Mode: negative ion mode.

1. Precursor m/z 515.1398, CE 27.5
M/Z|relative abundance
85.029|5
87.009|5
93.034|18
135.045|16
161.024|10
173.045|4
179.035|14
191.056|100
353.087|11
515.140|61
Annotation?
[M-H]- of C22H28O14; a weak lead is O=C(C=Cc1ccc(OC2OC(CO)C(O)C(O)C2O)c(O)c1)OC1CC(O)(C(=O)O)CC(O)C1O or something close to it.
Possible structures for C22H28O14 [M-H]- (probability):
  O=C(C=Cc1ccc(OC2OC(CO)C(O)C(O)C2O)c(O)c1)OC1CC(O)(C(=O)O)CC(O)C1O, p=0.34
  4-O-(4-O-glucopyranosylcaffeoyl)quinic acid, O=C(C=Cc1ccc(OC2OC(CO)C(O)C(O)C2O)c(O)c1)OC1C(O)CC(O)(C(=O)O)CC1O, p=0.04
  other, p=0.62
Annotated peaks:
  85.029 = C4H5O2-
  87.009 = C3H3O3-
  93.034 = C6H5O-
  135.045 = C8H7O2-
  161.024 = C9H5O3-
  173.045 = C7H9O5-
  179.035 = C9H7O4-
  191.056 = C7H11O6-
  353.087 = C16H17O9-
  515.140 = C22H27O14- (precursor)

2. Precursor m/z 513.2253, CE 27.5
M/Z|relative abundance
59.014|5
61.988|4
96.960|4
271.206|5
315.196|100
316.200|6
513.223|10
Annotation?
Formula candidates: C27H33N2O8-, score 0.24.

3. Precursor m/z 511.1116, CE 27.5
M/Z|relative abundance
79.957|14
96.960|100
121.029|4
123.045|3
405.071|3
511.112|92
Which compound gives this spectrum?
Formula candidates: C24H23N4O5S2-, score 0.11.

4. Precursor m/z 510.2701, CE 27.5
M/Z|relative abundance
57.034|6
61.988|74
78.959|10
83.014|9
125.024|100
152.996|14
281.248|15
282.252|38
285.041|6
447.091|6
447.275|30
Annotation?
By mass alone: 83.014 C4H3O2-, 57.034 C3H5O-.

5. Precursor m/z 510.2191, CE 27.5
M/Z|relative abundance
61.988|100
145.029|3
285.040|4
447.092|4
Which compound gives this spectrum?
Formula candidates: C25H38NO6P2-, score 0.26.

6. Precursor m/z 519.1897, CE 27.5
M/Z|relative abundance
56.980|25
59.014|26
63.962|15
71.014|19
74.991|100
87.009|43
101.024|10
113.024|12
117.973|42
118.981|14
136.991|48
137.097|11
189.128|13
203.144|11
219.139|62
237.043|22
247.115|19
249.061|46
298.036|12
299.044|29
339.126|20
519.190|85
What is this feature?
Mass differences fit C6H12O6 to 339.126. By mass alone: 113.024 C5H5O3-, 101.024 C4H5O3-, 87.009 C3H3O3-, 71.014 C3H3O2-, 59.014 C2H3O2-.

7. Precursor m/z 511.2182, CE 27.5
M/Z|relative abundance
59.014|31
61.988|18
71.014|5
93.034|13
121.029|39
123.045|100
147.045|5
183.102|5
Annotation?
Ion formula probably C25H35O11-.
Annotated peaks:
  59.014 = C2H3O2-
  71.014 = C3H3O2-
  93.034 = C6H5O-
  121.029 = C7H5O2-
  123.045 = C7H7O2-
  147.045 = C9H7O2-
  183.102 = C10H15O3-

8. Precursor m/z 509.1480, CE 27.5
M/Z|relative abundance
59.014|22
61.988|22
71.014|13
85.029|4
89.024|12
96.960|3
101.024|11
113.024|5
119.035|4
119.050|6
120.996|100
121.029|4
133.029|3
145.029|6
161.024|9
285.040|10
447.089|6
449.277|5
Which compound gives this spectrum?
By mass alone: 101.024 C4H5O3-, 89.024 C3H5O3-, 71.014 C3H3O2-, 59.014 C2H3O2-. Formula candidates: C26H26N2O7P-, score 0.31.

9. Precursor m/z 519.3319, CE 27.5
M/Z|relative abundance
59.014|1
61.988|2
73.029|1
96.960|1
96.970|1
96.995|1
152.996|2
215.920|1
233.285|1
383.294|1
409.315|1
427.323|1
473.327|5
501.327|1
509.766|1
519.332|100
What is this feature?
Ion formula probably C30H47O7-.

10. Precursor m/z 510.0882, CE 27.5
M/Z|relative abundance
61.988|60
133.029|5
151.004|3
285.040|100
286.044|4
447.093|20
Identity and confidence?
No confident match or formula.

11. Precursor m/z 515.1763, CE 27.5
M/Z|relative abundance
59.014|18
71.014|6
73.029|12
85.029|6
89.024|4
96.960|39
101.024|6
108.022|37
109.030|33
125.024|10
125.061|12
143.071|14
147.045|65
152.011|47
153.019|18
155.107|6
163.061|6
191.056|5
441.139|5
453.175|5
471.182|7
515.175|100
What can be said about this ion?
Ion formula probably C23H31O13-.
Annotated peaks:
  59.014 = C2H3O2-
  71.014 = C3H3O2-
  73.029 = C3H5O2-
  85.029 = C4H5O2-
  89.024 = C3H5O3-
  101.024 = C4H5O3-
  108.022 = C6H4O2-•
  109.030 = C6H5O2-
  125.024 = C6H5O3-
  125.061 = C7H9O2-
  143.071 = C7H11O3-
  147.045 = C9H7O2-
  152.011 = C7H4O4-•
  153.019 = C7H5O4-
  155.107 = C9H15O2-
  163.061 = C6H11O5-
  191.056 = C7H11O6-
  515.175 = C23H31O13- (precursor)

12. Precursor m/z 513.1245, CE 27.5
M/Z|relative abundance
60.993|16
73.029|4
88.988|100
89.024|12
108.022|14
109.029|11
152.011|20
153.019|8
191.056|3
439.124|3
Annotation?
By mass alone: 89.024 C3H5O3-. Formula candidates: C16H26N4O13P-, score 0.21.

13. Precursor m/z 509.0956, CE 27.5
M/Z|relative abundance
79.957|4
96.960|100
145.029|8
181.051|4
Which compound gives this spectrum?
Reads as inorganic or metal-containing ion.

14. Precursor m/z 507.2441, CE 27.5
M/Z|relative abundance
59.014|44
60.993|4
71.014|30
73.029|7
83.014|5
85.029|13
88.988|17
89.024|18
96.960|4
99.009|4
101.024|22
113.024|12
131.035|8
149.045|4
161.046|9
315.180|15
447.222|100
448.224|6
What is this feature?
The ion is C23H39O12-.
Annotated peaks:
  59.014 = C2H3O2-
  71.014 = C3H3O2-
  73.029 = C3H5O2-
  83.014 = C4H3O2-
  85.029 = C4H5O2-
  88.988 = C2HO4-
  89.024 = C3H5O3-
  101.024 = C4H5O3-
  113.024 = C5H5O3-
  131.035 = C5H7O4-
  149.045 = C5H9O5-
  161.046 = C6H9O5-
  315.180 = C16H27O6-

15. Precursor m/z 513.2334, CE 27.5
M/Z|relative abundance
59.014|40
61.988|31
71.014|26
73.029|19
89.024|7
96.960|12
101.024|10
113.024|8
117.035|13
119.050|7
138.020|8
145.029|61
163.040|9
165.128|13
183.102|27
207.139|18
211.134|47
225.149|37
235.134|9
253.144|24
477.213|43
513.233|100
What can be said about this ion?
Mass differences fit 2 H2O to 477.213. By mass alone: 113.024 C5H5O3-, 101.024 C4H5O3-, 89.024 C3H5O3-, 73.029 C3H5O2-, 71.014 C3H3O2-, 59.014 C2H3O2-.

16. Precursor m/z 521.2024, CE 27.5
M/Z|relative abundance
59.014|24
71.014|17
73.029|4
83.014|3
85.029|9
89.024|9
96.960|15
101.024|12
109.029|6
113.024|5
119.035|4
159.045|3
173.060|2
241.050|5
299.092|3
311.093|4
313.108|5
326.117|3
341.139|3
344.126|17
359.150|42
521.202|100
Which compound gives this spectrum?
Likely Isolariciresinol 9-O-glucoside, COc1cc(C2c3cc(O)c(OC)cc3CC(COC3OC(CO)C(O)C(O)C3O)C2CO)ccc1O or a close isomer (C26H34O11, [M-H]-).
Possible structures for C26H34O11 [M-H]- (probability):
  Isolariciresinol 9-O-glucoside, COc1cc(C2c3cc(O)c(OC)cc3CC(COC3OC(CO)C(O)C(O)C3O)C2CO)ccc1O, p=0.09
  Isolariciresinol 9'-O-glucoside, COc1cc(C2c3cc(O)c(OC)cc3CC(CO)C2COC2OC(CO)C(O)C(O)C2O)ccc1O, p=0.06
  other, p=0.85
Annotated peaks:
  59.014 = C2H3O2-
  71.014 = C3H3O2-
  73.029 = C3H5O2-
  83.014 = C4H3O2-
  85.029 = C4H5O2-
  89.024 = C3H5O3-
  101.024 = C4H5O3-
  109.029 = C6H5O2-
  113.024 = C5H5O3-
  119.035 = C4H7O4-
  159.045 = C10H7O2-
  173.060 = C11H9O2-
  241.050 = C14H9O4-
  299.092 = C17H15O5-
  311.093 = C18H15O5-
  313.108 = C18H17O5-
  341.139 = C20H21O5-
  344.126 = C19H20O6-•
  359.150 = C20H23O6-
  521.202 = C26H33O11- (precursor)

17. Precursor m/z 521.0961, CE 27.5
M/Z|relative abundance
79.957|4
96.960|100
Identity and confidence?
Reads as inorganic or metal-containing ion.

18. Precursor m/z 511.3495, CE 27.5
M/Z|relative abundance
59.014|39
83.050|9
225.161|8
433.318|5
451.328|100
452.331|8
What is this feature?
Ion formula probably C26H47N4O6-.
Annotated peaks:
  59.014 = C2H3O2-
  83.050 = C5H7O-
  225.161 = C12H21N2O2-
  433.318 = C24H41N4O3- loss of C2H6O3
  451.328 = C24H43N4O4- loss of C2H4O2

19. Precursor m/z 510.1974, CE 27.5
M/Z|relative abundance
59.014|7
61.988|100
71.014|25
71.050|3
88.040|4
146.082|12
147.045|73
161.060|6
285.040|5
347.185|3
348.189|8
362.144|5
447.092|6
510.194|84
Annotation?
By mass alone: 146.082 C6H12NO3-, 71.014 C3H3O2-, 59.014 C2H3O2-.

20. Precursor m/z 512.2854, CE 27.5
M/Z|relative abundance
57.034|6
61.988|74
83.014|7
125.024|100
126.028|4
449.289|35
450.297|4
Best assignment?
By mass alone: 83.014 C4H3O2-, 57.034 C3H5O-.

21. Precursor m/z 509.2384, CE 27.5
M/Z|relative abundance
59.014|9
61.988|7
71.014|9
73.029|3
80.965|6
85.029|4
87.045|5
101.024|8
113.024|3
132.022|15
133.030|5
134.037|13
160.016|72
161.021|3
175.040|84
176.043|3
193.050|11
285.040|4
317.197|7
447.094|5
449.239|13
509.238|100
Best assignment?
Likely formula C26H38O10 ([M-H]-, ion C26H37O10-).
Annotated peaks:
  59.014 = C2H3O2-
  71.014 = C3H3O2-
  73.029 = C3H5O2-
  85.029 = C4H5O2-
  87.045 = C4H7O2-
  101.024 = C4H5O3-
  113.024 = C5H5O3-
  133.030 = C8H5O2-
  134.037 = C8H6O2-•
  175.040 = C10H7O3-
  193.050 = C10H9O4-
  317.197 = C16H29O6-
  509.238 = C26H37O10- (precursor)

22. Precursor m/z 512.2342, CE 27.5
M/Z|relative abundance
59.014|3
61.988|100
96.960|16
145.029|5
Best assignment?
Formula candidates: C25H38NO8S-, score 0.17.

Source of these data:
Source given for the study: Salix chienii
Acquired on: Q Exactive
Study: Reference metabolome of Salix chienii, several tissues, redundant spectra removed
